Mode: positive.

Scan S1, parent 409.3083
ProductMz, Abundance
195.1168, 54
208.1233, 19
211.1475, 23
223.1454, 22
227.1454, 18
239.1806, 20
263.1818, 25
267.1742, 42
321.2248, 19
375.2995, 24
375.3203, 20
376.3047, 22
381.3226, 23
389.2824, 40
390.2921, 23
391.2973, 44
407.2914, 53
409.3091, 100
Mass differences fit H2O to 391.2973. Candidate ion formulas, none certain: C23H41N2O4+, score 0.81. Top candidate: [M+H]+ of C23H40N2O4. Assuming C23H41N2O4+: assigned ions: 391.2973 C23H39N2O3+, 263.1818 C20H23+, 223.1454 C12H19N2O2+, 211.1475 C16H19+, 195.1168 C15H15+. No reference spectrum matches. Eluted at 1.1 min.

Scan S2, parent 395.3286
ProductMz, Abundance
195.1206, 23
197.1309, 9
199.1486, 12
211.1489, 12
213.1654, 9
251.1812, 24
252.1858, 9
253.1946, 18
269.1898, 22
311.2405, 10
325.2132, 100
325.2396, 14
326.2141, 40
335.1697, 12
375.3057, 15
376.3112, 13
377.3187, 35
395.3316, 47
Ion formula probably C28H43O+. Eluted at 1.2 min.

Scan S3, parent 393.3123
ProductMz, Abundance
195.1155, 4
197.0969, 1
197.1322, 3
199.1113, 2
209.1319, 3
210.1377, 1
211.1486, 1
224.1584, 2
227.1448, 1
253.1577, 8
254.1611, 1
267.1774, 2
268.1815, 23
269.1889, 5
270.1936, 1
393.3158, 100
Candidate ion formulas, none certain: C23H41N2O3+, score 0.77. Top candidate: [M+H]+ of C23H40N2O3. Assuming C23H41N2O3+: peaks explained: 269.1889 C14H25N2O3+, 253.1577 C13H21N2O3+, 211.1486 C16H19+, 209.1319 C16H17+, 199.1113 C14H15O+, 197.1322 C15H17+, 197.0969 C14H13O+, 195.1155 C15H15+. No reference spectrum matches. Eluted at 2.5 min.

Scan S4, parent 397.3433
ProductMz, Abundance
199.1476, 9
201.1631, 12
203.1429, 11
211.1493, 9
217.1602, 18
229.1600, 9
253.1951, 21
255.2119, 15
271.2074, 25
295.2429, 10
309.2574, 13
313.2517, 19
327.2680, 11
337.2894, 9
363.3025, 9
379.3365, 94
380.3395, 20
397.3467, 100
Candidate ion formulas, none certain: C23H45N2O3+, score 0.78. Top candidate: [M+H]+ of C23H44N2O3. Assuming C23H45N2O3+: assigned ions: 379.3365 C23H43N2O2+, 363.3025 C22H39N2O2+, 327.2680 C18H35N2O3+, 313.2517 C17H33N2O3+, 309.2574 C18H33N2O2+, 217.1602 C15H21O+, 211.1493 C16H19+, 203.1429 C14H19O+, 201.1631 C15H21+, 199.1476 C15H19+. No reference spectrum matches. Eluted at 2.6 min.

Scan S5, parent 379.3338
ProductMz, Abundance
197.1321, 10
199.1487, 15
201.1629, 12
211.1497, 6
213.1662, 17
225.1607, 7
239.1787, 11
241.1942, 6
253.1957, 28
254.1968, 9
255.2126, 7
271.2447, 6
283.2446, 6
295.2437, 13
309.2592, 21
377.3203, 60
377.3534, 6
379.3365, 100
Ion formula probably C28H43+. Eluted at 2.6 min.
Peaks:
- 379.3365 C28H43+ precursor
- 309.2592 C23H33+ (loss of C5H10)
- 295.2437 C22H31+ (loss of C6H12)
- 283.2446 C21H31+ (loss of C7H12)
- 271.2447 C20H31+
- 255.2126 C19H27+
- 253.1957 C19H25+
- 241.1942 C18H25+
- 239.1787 C18H23+
- 213.1662 C16H21+
- 211.1497 C16H19+
- 201.1629 C15H21+
- 199.1487 C15H19+
- 197.1321 C15H17+

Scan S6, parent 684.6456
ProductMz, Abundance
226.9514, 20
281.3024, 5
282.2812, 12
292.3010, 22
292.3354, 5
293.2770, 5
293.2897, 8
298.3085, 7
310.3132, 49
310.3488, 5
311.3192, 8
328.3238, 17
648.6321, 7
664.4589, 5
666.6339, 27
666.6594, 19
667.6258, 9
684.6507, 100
Mass differences fit H2O to 666.6339. Candidate ion formulas, none certain: C44H82N3O2+, score 0.48. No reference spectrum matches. Eluted at 4.6 min.

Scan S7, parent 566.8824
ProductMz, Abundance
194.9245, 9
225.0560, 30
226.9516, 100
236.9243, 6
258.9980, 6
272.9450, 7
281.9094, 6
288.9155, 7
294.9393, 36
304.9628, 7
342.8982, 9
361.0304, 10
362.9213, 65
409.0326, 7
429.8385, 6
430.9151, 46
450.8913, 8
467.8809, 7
Reads as inorganic or metal-containing ion. Eluted at 7.9 min.

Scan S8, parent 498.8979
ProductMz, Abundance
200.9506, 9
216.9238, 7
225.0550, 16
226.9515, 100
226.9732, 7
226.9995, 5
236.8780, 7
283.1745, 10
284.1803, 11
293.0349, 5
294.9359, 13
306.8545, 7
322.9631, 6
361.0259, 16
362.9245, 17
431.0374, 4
Reads as inorganic or metal-containing ion. This scan alone may not settle the call. Eluted at 7.9 min.

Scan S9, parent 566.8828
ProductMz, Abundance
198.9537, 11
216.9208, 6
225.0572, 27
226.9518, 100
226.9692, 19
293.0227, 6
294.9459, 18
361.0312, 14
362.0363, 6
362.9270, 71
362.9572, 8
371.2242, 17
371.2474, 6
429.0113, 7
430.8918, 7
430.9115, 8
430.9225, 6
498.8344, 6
Reads as inorganic or metal-containing ion. This scan alone may not settle the call. Eluted at 9.9 min.

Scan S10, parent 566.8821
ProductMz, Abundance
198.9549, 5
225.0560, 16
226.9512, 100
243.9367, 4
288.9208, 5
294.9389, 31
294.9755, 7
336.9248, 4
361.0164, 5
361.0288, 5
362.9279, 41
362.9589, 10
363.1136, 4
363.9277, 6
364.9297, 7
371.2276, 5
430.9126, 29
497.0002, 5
Reads as inorganic or metal-containing ion. Eluted at 10.7 min.

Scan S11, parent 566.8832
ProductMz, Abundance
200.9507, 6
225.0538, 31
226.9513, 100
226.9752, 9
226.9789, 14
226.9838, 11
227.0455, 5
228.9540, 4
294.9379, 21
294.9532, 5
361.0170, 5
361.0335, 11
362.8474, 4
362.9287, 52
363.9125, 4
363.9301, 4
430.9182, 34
Reads as inorganic or metal-containing ion. Eluted at 11.4 min.

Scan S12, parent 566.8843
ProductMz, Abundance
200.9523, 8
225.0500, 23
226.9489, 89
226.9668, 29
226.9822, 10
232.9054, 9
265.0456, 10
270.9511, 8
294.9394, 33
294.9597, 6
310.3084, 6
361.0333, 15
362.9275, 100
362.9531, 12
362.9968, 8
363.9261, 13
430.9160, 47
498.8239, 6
Reads as inorganic or metal-containing ion. Eluted at 11.8 min.

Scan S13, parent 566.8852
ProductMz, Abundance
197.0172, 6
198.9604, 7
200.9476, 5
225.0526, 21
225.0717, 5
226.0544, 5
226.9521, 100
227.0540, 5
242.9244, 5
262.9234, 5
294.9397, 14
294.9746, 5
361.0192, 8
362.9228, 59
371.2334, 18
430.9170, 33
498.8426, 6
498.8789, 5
Reads as inorganic or metal-containing ion. Eluted at 12.0 min.

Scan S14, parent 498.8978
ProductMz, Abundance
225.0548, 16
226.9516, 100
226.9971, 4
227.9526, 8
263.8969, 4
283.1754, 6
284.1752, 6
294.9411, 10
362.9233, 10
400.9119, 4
Reads as inorganic or metal-containing ion. Eluted at 12.6 min.

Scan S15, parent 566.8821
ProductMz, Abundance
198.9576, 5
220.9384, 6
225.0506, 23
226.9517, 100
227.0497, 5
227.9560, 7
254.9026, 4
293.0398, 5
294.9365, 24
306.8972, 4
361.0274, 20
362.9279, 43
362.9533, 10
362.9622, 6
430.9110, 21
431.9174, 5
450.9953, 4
Reads as inorganic or metal-containing ion. Eluted at 12.6 min.

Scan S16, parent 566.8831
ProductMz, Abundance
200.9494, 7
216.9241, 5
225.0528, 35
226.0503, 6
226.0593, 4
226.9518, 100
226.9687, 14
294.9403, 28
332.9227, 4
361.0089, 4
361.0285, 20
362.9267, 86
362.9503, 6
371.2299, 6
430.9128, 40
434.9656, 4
Reads as inorganic or metal-containing ion. Eluted at 13.3 min.

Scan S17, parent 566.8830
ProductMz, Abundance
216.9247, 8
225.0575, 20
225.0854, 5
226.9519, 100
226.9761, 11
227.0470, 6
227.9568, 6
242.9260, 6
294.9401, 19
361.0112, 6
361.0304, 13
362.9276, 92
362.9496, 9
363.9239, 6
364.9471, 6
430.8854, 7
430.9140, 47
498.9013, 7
Reads as inorganic or metal-containing ion. Eluted at 13.8 min.

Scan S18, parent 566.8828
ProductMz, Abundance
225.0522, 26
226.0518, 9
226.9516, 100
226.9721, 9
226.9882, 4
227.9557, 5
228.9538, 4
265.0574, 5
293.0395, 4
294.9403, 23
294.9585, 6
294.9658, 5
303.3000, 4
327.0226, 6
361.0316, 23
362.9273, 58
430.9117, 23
Reads as inorganic or metal-containing ion. Eluted at 14.1 min.

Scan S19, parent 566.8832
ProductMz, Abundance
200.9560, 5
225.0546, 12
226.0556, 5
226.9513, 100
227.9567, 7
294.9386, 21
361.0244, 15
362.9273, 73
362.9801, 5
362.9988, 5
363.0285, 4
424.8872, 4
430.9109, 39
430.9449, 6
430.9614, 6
Reads as inorganic or metal-containing ion. Eluted at 14.7 min.

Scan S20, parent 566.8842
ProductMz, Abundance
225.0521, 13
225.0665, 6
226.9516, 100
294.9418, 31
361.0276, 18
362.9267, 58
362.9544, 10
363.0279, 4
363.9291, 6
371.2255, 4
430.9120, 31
Reads as inorganic or metal-containing ion. Eluted at 15.4 min.

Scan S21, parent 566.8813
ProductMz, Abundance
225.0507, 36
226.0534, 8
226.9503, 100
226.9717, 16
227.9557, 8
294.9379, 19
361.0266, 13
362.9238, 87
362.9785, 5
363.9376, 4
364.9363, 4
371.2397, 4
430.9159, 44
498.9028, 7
Reads as inorganic or metal-containing ion. Eluted at 15.9 min.

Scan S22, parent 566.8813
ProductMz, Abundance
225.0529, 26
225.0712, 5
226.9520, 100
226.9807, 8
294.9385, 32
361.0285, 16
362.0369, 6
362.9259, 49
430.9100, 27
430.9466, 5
Reads as inorganic or metal-containing ion. Eluted at 16.4 min.

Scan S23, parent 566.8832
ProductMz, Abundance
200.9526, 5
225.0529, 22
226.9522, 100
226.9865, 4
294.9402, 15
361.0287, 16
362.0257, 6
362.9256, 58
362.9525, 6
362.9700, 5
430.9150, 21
Reads as inorganic or metal-containing ion. Eluted at 16.9 min.

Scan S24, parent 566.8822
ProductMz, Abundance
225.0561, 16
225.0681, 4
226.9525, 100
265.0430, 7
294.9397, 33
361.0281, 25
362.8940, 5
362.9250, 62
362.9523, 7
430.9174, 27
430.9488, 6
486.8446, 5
Reads as inorganic or metal-containing ion. Eluted at 18.2 min.

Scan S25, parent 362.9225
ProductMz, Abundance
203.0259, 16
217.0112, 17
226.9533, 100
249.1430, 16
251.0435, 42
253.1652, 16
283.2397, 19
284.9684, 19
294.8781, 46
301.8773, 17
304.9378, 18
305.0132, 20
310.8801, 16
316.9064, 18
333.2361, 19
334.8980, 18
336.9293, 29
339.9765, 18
No formula scored well. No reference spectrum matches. Eluted at 19.1 min.
